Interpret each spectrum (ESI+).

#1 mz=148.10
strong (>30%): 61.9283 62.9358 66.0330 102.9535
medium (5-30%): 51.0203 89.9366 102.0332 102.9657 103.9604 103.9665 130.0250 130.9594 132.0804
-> Likely inorganic or metal-containing ion. Observed at 13.3 min.

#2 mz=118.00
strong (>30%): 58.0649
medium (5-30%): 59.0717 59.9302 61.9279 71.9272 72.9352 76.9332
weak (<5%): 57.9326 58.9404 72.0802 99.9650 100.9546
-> Likely inorganic or metal-containing ion. This scan alone may not settle the call. Observed at 13.3 min.

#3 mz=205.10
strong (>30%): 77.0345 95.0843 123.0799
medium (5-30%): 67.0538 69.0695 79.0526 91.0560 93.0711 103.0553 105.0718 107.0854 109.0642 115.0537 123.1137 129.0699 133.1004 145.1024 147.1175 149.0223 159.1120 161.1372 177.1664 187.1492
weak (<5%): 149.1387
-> Small ions: 129.0699 C10H9+, 115.0537 C9H7+, 69.0695 C5H9+, 67.0538 C5H7+. Formula: undetermined. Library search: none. Observed at 13.3 min.

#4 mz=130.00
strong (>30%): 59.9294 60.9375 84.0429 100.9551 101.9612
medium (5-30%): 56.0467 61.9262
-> Likely inorganic or metal-containing ion. Observed at 13.3 min.

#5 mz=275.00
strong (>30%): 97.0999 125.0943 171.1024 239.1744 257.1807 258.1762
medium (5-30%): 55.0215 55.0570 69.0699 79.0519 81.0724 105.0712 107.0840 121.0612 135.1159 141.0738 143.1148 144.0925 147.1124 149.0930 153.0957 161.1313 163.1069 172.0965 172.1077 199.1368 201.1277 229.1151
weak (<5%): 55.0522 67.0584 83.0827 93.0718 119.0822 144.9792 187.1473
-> Small ions: 69.0699 C5H9+. Formula: undetermined. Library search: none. Observed at 13.3 min.

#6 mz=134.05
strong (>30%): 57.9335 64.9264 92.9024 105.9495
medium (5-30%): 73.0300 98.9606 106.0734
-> Likely inorganic or metal-containing ion. Observed at 13.4 min.

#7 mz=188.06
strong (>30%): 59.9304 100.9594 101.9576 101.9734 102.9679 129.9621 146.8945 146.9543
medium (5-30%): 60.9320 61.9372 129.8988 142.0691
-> Likely inorganic or metal-containing ion. Observed at 13.4 min.

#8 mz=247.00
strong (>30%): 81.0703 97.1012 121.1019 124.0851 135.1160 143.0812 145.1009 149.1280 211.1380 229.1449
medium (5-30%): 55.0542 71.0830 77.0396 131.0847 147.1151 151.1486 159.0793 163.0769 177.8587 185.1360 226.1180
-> Likely inorganic or metal-containing ion. This scan alone may not settle the call. Observed at 13.4 min.

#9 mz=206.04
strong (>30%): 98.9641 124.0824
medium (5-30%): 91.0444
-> Likely inorganic or metal-containing ion. This scan alone may not settle the call. Observed at 13.4 min.

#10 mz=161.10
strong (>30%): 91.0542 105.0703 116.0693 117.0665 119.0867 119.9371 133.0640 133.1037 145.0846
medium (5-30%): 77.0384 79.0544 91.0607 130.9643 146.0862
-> Formula: undetermined. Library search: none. Observed at 13.4 min.

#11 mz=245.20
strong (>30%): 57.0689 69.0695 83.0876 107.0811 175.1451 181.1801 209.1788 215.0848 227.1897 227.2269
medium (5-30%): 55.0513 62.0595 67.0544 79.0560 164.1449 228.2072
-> Likely inorganic or metal-containing ion. This scan alone may not settle the call. Observed at 13.5 min.

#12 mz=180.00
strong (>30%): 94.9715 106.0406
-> Likely inorganic or metal-containing ion. This scan alone may not settle the call. Observed at 13.5 min.

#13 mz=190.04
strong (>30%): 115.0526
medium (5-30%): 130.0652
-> Likely inorganic or metal-containing ion. This scan alone may not settle the call. Observed at 13.5 min.

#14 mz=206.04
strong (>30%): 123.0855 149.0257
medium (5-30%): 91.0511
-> Likely inorganic or metal-containing ion. This scan alone may not settle the call. Observed at 13.5 min.

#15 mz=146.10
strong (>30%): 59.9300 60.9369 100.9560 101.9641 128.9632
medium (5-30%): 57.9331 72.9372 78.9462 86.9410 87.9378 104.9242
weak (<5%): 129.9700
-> Likely inorganic or metal-containing ion. Observed at 13.6 min.

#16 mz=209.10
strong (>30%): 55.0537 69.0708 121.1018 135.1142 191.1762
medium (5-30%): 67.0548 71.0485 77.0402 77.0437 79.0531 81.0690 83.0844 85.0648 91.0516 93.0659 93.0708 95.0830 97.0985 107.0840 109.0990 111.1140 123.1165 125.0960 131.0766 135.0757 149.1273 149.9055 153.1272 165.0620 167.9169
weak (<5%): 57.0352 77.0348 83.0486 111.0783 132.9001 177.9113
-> Likely inorganic or metal-containing ion. This scan alone may not settle the call. Observed at 13.6 min.

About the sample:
Sample origin: Mus musculus
Acquired on: ABI Sciex 5600 TripleTOF
Sample: genotype: Ahr heterozygous (Ahr+/-); material: serum; treatment: none (chow diet); chromatography: Reversed phase; ACQUITY UPLC BEH C18 (100 x 2.1mm,1.7um)
Dataset: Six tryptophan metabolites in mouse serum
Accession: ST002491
